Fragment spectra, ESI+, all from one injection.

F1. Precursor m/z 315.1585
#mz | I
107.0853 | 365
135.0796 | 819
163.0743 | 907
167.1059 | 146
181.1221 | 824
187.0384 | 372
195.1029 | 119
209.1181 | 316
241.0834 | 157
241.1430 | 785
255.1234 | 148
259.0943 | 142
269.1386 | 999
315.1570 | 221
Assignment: C19H23O4+; most likely C19H22O4 as [M+H]+. No structure assigned. Eluted at 5.7 min.
Peak assignments: 315.1570 = C19H23O4+ precursor; 259.0943 = C15H15O4+ (C4H8 lost); 187.0384 = C11H7O3+; 181.1221 = C11H17O2+; 167.1059 = C10H15O2+; 163.0743 = C10H11O2+; 135.0796 = C9H11O+; 107.0853 = C8H11+

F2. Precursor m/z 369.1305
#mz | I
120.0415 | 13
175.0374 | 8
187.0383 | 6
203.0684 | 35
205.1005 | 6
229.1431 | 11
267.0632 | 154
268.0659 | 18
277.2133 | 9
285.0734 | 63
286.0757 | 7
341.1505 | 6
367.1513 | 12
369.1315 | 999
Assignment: Composition C19H22NaO6+; not identified further. A better scan would help confirm this. Eluted at 5.8 min.
Peak assignments: 369.1315 = C19H22NaO6+ precursor; 285.0734 = C16H13O5+ (C3H9NaO lost); 267.0632 = C16H11O4+; 187.0383 = C11H7O3+; 175.0374 = C10H7O3+

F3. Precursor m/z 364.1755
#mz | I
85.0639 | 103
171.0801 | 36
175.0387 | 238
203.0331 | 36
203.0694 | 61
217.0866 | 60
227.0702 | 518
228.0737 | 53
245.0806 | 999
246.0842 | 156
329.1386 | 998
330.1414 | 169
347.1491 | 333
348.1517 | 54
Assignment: Tentatively CC(C)CC(=O)OC1C(O)c2c(ccc3ccc(=O)oc23)OC1(C)C or a related isomer (C19H22O6, [M+NH4]+). Eluted at 5.9 min.

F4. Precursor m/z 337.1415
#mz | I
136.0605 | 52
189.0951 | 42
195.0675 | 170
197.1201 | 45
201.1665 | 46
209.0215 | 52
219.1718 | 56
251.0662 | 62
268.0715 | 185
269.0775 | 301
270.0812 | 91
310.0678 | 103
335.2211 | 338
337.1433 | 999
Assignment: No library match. No confident formula. Neutral losses: C5H8 to 269.0775. Eluted at 5.9 min.

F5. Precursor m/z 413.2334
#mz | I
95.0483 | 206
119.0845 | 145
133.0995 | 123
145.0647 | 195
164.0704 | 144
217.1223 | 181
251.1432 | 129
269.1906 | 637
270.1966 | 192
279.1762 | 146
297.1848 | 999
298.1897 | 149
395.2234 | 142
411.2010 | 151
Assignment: C25H33O5+; most likely C25H32O5 as [M+H]+. No structure assigned. Eluted at 5.9 min.
Peak assignments: 297.1848 = C20H25O2+; 217.1223 = C14H17O2+; 145.0647 = C10H9O+; 119.0845 = C9H11+; 95.0483 = C6H7O+

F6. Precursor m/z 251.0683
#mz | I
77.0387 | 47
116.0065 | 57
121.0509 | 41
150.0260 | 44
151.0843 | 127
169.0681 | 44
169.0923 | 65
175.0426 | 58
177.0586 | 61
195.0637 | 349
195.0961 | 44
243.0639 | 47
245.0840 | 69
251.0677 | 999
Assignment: Ion formula probably C14H12NaO3+. Another ion of the same compound would help confirm this. Eluted at 5.9 min.

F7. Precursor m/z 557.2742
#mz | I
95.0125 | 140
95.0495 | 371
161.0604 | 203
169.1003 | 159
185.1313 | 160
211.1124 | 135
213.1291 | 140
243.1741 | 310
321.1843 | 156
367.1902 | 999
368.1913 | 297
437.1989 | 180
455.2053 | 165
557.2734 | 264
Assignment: Ion formula probably C31H41O9+. Eluted at 6.0 min.
Peak assignments: 557.2734 = C31H41O9+ precursor; 455.2053 = C26H31O7+; 367.1902 = C23H27O4+; 321.1843 = C22H25O2+; 243.1741 = C17H23O+; 185.1313 = C14H17+; 169.1003 = C13H13+; 95.0495 = C6H7O+; 95.0125 = C5H3O2+

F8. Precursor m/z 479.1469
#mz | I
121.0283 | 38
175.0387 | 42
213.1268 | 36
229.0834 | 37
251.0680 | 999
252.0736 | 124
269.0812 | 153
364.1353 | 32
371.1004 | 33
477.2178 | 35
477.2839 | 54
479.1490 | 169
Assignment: Composition C28H24NaO6+; not identified further. A better scan would help confirm this. Eluted at 6.0 min.

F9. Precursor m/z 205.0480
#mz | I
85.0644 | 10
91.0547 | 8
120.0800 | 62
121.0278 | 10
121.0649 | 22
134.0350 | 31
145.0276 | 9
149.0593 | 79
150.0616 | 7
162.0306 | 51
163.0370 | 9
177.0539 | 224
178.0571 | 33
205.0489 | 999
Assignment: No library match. No confident formula. Neutral losses: CO to 177.0539. Low-mass fragments fit 121.0649 C8H9O+. Eluted at 6.1 min.

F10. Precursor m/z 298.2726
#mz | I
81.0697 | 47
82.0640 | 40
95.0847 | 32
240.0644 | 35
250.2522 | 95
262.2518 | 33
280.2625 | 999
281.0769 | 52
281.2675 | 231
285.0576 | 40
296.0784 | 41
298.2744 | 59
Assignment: Composition C18H36NO2+; not identified further. A better scan would help confirm this. Eluted at 6.1 min.
Peak assignments: 298.2744 = C18H36NO2+ precursor; 280.2625 = C18H34NO+ (H2O lost); 250.2522 = C17H32N+ (CH4O2 lost); 81.0697 = C6H9+

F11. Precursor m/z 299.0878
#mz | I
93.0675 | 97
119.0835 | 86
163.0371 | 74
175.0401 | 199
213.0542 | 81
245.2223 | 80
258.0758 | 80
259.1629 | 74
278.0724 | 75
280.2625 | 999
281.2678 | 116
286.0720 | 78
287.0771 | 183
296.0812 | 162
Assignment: Ion formula probably C15H16NaO5+. A better scan would help confirm this. Some main peaks are unassigned, so the spectrum may be mixed. Eluted at 6.1 min.

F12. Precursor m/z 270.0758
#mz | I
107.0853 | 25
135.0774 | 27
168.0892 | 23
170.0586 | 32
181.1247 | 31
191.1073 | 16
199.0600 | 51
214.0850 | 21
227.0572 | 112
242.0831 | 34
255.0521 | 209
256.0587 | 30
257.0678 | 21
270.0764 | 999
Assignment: C15H12NO4+; most likely C15H11NO4 as [M+H]+. No structure assigned. A better scan would help confirm this. Eluted at 6.1 min.
Peak assignments: 270.0764 = C15H12NO4+ precursor; 257.0678 = C14H11NO4+•; 256.0587 = C14H10NO4+ (CH2 lost); 255.0521 = C14H9NO4+•; 227.0572 = C13H9NO3+•; 214.0850 = C13H12NO2+ (C2O2 lost); 170.0586 = C11H8NO+

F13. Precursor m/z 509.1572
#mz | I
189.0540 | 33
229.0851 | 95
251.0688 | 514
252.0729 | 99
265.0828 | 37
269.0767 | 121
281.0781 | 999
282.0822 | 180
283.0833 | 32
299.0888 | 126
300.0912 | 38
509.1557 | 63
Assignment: C29H26NaO7+; most likely C29H26O7 as [M+Na]+. No structure assigned. A better scan would help confirm this. Eluted at 6.2 min.
Peak assignments: 509.1557 = C29H26NaO7+ precursor; 299.0888 = C15H16NaO5+; 281.0781 = C15H14NaO4+; 269.0767 = C14H14NaO4+; 251.0688 = C16H11O3+; 229.0851 = C14H13O3+

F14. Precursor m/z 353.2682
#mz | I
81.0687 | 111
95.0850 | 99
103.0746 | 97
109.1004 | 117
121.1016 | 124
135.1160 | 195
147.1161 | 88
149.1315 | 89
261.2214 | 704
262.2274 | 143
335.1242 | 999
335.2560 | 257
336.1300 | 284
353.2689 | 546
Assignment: C21H37O4+; most likely C21H36O4 as [M+H]+. No structure assigned. Eluted at 6.2 min.

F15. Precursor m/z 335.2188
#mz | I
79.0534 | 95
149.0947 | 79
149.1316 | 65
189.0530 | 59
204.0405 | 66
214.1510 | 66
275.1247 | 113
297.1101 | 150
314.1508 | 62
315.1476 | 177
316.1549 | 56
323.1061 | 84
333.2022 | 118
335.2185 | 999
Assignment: Ion formula probably C18H32NaO4+. Eluted at 6.2 min.

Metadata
Organism or sample type: Citrus sinensis
Instrument: maXis 4G
Preparation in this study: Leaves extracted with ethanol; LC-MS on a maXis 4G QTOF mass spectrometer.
Method: maXis 4G LC-MS
Material: leaf
Extract: ethanol
Project: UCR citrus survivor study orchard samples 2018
